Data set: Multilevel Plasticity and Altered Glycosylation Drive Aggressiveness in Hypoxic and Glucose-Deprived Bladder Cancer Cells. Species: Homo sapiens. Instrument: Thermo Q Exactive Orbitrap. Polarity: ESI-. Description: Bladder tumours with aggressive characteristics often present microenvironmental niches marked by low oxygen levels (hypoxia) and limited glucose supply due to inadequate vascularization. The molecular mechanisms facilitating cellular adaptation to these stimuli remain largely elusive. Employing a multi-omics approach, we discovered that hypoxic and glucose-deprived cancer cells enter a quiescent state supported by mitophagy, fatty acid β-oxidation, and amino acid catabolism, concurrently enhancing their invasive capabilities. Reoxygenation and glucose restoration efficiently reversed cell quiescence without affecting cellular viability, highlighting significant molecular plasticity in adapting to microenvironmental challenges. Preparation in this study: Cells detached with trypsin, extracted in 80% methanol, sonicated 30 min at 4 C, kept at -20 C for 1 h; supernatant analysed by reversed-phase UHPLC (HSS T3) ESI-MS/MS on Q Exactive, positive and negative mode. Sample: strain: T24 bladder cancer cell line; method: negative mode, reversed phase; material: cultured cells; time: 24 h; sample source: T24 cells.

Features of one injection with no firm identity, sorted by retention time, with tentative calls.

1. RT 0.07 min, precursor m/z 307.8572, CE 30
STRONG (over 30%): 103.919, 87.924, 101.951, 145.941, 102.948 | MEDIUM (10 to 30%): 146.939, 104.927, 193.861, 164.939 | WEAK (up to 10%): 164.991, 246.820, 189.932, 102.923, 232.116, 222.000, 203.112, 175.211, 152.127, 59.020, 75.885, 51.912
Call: Likely inorganic or metal-containing ion. (p = 0.80)

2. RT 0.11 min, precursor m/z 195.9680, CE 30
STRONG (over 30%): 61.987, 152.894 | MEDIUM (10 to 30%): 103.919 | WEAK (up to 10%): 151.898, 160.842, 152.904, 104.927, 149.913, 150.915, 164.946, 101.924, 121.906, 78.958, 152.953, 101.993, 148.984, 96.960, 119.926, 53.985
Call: Likely inorganic or metal-containing ion. (p = 0.80) The spectrum may be mixed.

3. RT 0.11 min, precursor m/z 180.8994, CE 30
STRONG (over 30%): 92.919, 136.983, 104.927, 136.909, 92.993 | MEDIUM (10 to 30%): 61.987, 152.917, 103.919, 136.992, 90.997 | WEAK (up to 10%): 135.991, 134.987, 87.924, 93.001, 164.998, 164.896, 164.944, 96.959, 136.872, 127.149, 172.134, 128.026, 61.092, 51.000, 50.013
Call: Likely inorganic or metal-containing ion. (p = 0.80) The spectrum may be mixed.

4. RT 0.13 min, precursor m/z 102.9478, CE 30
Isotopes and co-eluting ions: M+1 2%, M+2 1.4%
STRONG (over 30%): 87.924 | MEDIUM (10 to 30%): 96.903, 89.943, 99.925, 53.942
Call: Likely inorganic or metal-containing ion. (p = 0.65)

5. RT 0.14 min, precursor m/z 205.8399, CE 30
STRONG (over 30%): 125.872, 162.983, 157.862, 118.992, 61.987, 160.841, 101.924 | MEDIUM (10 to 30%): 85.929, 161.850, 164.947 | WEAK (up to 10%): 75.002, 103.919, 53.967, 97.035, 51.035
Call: Likely inorganic or metal-containing ion. (p = 0.80)

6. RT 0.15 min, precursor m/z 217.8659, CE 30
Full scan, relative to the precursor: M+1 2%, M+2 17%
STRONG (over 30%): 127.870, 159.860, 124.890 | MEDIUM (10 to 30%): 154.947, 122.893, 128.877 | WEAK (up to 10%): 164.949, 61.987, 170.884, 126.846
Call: Likely inorganic or metal-containing ion. (p = 0.80)

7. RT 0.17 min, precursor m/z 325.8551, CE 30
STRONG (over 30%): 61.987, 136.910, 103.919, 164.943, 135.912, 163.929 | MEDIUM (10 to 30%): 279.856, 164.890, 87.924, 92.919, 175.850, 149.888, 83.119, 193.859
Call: Likely inorganic or metal-containing ion. (p = 0.80)

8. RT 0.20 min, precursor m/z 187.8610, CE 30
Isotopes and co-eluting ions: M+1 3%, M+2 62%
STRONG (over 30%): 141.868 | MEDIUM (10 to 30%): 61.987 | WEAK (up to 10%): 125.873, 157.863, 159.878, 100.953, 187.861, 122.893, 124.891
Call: Likely inorganic or metal-containing ion. (p = 0.80)

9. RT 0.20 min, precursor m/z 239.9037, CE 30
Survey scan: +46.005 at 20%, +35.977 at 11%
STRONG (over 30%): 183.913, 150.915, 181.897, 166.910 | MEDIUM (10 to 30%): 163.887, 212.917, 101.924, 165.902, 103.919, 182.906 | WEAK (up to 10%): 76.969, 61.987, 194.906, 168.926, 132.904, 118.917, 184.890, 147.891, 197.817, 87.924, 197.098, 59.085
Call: Likely inorganic or metal-containing ion. (p = 0.80)

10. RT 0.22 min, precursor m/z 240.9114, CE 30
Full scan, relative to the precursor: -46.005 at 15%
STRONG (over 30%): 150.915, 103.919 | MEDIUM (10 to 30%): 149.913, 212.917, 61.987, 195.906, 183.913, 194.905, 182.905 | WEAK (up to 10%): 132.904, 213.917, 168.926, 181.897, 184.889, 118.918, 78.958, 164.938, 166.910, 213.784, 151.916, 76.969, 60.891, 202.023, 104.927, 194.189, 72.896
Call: Likely inorganic or metal-containing ion. (p = 0.80)

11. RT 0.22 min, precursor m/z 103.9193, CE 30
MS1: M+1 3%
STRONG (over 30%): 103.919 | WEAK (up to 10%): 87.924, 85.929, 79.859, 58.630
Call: Likely inorganic or metal-containing ion. This scan alone may not settle the call. (p = 0.78)

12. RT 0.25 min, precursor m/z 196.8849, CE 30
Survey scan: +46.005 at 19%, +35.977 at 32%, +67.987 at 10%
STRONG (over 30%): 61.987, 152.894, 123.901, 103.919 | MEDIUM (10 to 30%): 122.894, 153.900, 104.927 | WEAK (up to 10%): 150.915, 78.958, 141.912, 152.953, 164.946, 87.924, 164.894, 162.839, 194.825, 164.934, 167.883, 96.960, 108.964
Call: Likely inorganic or metal-containing ion. (p = 0.80)

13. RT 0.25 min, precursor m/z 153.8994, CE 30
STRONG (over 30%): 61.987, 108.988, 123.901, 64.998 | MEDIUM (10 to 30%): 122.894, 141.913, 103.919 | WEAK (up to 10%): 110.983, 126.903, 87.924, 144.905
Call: Likely inorganic or metal-containing ion. (p = 0.80)

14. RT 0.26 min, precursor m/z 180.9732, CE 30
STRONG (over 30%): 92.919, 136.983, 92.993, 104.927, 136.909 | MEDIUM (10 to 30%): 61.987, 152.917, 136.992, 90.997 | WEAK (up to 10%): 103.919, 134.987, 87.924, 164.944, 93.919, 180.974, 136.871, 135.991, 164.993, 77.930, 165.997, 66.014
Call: Likely inorganic or metal-containing ion. (p = 0.80) The spectrum may be mixed.

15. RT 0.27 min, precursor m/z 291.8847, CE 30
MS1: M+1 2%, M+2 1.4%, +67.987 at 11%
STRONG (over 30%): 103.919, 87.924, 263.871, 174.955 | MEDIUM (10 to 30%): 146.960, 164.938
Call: Likely inorganic or metal-containing ion. (p = 0.80)

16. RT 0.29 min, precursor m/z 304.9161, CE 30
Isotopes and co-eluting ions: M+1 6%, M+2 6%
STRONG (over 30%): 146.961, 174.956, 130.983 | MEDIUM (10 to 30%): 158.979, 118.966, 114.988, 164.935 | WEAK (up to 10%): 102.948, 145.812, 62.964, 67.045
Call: Likely inorganic or metal-containing ion. (p = 0.80)

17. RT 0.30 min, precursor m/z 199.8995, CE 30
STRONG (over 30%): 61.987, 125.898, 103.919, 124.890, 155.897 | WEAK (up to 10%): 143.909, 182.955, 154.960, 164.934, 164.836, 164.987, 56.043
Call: Likely inorganic or metal-containing ion. (p = 0.80) The spectrum may be mixed.

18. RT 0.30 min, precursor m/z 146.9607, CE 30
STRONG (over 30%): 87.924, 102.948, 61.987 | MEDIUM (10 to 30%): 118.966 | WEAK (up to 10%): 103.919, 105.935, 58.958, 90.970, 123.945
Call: Likely inorganic or metal-containing ion. (p = 0.80) The spectrum may be mixed.

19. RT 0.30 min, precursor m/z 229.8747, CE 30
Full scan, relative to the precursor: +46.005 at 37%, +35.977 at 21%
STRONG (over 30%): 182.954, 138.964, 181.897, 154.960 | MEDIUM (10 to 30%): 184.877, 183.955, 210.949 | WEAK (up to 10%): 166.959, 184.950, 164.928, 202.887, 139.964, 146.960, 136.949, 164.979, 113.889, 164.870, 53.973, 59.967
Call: Likely inorganic or metal-containing ion. (p = 0.80)
